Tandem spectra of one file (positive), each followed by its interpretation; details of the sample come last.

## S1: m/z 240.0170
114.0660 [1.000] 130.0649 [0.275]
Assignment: Unknown. Eluted at 4.1 min.

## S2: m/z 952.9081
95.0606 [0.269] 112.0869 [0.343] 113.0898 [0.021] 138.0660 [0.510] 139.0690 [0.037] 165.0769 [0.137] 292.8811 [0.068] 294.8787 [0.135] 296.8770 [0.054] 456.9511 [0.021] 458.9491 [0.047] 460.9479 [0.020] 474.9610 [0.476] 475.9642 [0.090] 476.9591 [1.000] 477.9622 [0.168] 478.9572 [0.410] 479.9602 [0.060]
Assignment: The ion at 476.9591 would be the monomer if this is a proton-bound dimer. By mass alone: 138.0660 C6H8N3O+, 112.0869 C5H10N3+, 95.0606 C5H7N2+. Eluted at 4.4 min.

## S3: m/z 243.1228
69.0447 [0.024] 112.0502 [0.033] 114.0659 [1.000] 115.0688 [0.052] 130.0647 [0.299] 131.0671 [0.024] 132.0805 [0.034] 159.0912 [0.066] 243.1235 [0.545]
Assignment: Best ion formula, uncertain: C13H15N4O+. Eluted at 2.6 min.
Fragment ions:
- 114.0659 C4H8N3O+
- 130.0647 C9H8N+
- 159.0912 C10H11N2+
- 243.1235 precursor

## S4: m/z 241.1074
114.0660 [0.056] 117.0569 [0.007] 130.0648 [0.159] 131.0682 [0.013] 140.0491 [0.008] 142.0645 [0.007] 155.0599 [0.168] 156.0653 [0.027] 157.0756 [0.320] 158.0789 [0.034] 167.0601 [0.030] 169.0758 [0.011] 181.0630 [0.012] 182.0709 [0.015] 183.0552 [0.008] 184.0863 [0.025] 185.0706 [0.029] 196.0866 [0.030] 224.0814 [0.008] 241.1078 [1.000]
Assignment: C13H13N4O+; most likely C13H12N4O as [M+H]+. No structure assigned. Eluted at 4.3 min.
Fragment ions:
- 114.0660 C4H8N3O+
- 130.0648 C9H8N+
- 155.0599 C10H7N2+
- 157.0756 C10H9N2+
- 167.0601 C11H7N2+
- 182.0709 C11H8N3+
- 185.0706 C11H9N2O+
- 196.0866 C12H10N3+
- 241.1078 precursor
Ranked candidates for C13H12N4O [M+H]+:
- CN1C(=N)NC(=Cc2c[nH]c3ccccc23)C1=O, p=0.25
- CNc1nc(O)c(C=C2C=Nc3ccccc32)[nH]1, p=0.19
- 5-isoquinolin-4-yl-2-methyliminoimidazolidin-4-one, CN=C1NC(=O)C(c2cncc3ccccc23)N1, p=0.07
- CN1C(=N)NC(=O)C1=Cc1c[nH]c2ccccc12, p=0.05
- other, p=0.44

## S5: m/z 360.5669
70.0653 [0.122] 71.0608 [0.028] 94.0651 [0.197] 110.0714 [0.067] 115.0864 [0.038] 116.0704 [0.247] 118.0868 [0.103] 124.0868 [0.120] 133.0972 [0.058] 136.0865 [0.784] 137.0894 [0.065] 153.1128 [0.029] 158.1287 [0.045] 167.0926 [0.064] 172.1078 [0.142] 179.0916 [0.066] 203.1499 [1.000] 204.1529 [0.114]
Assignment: By mass alone: 136.0865 C7H10N3+, 133.0972 C5H13N2O2+, 124.0868 C6H10N3+, 118.0868 C5H12NO2+, 116.0704 C5H10NO2+, 110.0714 C5H8N3+, 94.0651 C6H8N+, 70.0653 C4H8N+. Eluted at 4.1 min.

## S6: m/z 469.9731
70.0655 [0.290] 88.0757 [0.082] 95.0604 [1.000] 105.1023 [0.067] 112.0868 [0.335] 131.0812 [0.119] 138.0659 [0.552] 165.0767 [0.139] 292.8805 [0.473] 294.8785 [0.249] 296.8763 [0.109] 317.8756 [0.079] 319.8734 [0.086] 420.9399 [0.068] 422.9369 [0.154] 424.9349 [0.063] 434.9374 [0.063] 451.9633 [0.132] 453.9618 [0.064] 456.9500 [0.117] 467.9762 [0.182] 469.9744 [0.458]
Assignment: Likely inorganic or metal-containing ion. This scan alone may not settle the call. Eluted at 4.3 min.

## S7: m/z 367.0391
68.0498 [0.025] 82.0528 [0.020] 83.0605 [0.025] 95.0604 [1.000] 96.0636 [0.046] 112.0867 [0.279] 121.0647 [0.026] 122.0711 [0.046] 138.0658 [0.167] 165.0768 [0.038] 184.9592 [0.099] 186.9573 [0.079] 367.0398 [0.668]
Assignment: Tentatively O=C(NCCc1cnc[nH]1)C(Cc1ccc(O)c(Br)c1)=NO (C14H15BrN4O3, [M+H]+). Eluted at 4.3 min.
Fragment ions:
- 95.0604 C5H7N2+
- 112.0867 C5H10N3+
- 122.0711 C6H8N3+
- 138.0658 C6H8N3O+
- 184.9592 C7H6BrO+
- 367.0398 precursor
Ranked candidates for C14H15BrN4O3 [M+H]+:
- O=C(NCCc1cnc[nH]1)C(Cc1ccc(O)c(Br)c1)=NO, p=0.55
- other, p=0.45

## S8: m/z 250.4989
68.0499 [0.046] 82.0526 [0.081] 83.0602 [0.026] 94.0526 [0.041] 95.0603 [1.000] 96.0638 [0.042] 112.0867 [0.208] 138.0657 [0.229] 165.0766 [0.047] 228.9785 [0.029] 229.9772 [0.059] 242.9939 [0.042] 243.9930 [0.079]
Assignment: Not annotated. Eluted at 4.2 min.

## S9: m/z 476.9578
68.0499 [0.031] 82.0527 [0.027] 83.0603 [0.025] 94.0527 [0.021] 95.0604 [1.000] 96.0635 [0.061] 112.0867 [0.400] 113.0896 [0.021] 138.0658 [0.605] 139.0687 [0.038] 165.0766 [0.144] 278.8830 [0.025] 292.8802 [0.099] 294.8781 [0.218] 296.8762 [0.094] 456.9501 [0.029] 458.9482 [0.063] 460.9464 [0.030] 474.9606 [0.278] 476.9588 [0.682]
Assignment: By mass alone: 138.0658 C6H8N3O+, 112.0867 C5H10N3+, 95.0604 C5H7N2+. Eluted at 4.3 min.

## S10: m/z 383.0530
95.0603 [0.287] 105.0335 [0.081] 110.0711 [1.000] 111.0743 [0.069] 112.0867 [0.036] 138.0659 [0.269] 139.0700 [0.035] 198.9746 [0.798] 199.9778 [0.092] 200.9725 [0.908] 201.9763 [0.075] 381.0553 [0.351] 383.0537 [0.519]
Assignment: By mass alone: 138.0659 C6H8N3O+, 110.0711 C5H8N3+, 95.0603 C5H7N2+. Eluted at 4.4 min.

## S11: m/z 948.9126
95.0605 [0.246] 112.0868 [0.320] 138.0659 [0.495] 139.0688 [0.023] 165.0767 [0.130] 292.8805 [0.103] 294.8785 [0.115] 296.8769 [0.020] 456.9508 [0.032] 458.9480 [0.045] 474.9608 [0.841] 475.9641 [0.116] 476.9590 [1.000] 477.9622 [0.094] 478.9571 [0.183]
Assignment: The ion at 474.9608 would be the monomer if this is a proton-bound dimer. By mass alone: 138.0659 C6H8N3O+, 112.0868 C5H10N3+, 95.0605 C5H7N2+. Eluted at 4.4 min.

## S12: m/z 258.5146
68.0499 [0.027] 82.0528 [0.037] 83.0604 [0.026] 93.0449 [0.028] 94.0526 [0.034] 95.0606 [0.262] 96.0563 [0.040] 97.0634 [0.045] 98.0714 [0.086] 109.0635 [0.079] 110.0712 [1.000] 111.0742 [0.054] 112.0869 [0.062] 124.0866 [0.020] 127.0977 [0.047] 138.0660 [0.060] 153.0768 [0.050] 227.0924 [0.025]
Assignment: Unassigned. Eluted at 4.3 min.

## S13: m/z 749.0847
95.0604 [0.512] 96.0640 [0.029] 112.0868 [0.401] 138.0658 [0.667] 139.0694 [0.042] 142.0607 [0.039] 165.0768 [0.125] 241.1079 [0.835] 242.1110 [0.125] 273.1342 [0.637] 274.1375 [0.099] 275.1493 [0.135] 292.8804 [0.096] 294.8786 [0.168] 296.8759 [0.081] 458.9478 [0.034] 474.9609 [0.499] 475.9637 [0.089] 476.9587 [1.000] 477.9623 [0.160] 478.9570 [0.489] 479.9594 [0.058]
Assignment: By mass alone: 138.0658 C6H8N3O+, 112.0868 C5H10N3+, 95.0604 C5H7N2+. Eluted at 4.4 min.

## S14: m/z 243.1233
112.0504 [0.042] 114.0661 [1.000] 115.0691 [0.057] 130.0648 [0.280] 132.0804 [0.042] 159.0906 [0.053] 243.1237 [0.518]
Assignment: Best ion formula, uncertain: C13H15N4O+. Eluted at 2.1 min.
Fragment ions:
- 112.0504 C4H6N3O+
- 114.0661 C4H8N3O+
- 130.0648 C9H8N+
- 132.0804 C9H10N+
- 243.1237 precursor

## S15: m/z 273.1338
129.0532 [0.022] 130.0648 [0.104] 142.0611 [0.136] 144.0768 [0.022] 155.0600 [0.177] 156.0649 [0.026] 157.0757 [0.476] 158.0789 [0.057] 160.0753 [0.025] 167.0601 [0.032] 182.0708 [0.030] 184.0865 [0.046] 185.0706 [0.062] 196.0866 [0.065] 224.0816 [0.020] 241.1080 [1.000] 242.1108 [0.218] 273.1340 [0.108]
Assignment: Neutral losses: CH4O to 241.1080. By mass alone: 157.0757 C10H9N2+, 142.0611 C5H8N3O2+, 130.0648 C9H8N+. Tentative formulas, best first: C14H17N4O2+, score 0.10. Eluted at 4.3 min.

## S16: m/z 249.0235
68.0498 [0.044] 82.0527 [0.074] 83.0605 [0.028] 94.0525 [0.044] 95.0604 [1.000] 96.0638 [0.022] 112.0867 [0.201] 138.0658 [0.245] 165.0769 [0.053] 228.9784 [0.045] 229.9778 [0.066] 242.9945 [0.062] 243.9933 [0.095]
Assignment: Tentative formulas, best first: C12H7ClFN2O+, score 0.11. Eluted at 4.3 min.

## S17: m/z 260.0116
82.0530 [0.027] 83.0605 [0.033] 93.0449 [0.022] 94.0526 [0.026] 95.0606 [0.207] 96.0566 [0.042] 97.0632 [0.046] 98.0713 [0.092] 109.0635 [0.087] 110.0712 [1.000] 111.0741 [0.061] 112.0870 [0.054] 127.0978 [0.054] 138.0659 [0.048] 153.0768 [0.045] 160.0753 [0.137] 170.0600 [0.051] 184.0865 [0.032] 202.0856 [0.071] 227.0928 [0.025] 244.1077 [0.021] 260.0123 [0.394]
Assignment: No annotation. Eluted at 4.3 min.

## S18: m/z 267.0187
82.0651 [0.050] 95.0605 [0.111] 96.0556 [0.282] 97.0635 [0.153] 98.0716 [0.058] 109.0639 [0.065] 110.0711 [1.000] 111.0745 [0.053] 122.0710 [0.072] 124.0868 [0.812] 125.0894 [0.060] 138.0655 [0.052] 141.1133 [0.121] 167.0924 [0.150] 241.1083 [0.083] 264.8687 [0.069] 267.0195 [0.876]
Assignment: No annotation. Eluted at 4.3 min.

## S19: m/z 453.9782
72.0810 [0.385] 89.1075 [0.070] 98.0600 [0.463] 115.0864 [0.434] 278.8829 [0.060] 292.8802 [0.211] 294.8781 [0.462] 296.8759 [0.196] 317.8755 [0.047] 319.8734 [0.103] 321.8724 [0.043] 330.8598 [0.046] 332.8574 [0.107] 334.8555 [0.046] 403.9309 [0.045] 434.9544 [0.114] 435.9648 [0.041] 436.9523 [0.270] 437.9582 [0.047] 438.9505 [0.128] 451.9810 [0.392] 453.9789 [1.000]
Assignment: Likely inorganic or metal-containing ion. Eluted at 4.3 min.

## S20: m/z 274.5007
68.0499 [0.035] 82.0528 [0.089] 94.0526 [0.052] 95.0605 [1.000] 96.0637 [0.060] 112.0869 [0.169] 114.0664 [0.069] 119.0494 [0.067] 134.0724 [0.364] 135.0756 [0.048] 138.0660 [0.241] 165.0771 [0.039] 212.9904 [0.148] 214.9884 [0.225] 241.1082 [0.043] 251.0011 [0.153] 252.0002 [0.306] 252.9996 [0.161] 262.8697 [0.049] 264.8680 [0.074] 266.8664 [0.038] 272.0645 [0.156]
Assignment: Unassigned. Eluted at 4.2 min.

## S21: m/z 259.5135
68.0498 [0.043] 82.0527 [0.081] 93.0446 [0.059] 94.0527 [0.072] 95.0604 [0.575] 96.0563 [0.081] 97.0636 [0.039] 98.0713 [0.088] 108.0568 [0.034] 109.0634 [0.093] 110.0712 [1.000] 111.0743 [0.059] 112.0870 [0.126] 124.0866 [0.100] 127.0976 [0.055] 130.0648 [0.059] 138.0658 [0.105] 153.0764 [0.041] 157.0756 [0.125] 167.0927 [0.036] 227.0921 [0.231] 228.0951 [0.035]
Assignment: No confident match or formula. Eluted at 4.2 min.

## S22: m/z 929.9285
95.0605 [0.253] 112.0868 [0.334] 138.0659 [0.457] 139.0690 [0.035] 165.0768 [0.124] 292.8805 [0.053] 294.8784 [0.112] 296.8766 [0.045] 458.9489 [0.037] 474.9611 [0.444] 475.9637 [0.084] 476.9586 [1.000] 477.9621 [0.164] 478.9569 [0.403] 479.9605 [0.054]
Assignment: By mass alone: 138.0659 C6H8N3O+, 112.0868 C5H10N3+, 95.0605 C5H7N2+. Eluted at 4.4 min.

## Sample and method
Sample origin: Verongula (sponge)
Method: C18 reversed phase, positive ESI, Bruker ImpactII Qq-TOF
Material: frozen sponge tissue
Extract: dichloromethane-methanol (1:1)
Setting: Florida Keys
Title: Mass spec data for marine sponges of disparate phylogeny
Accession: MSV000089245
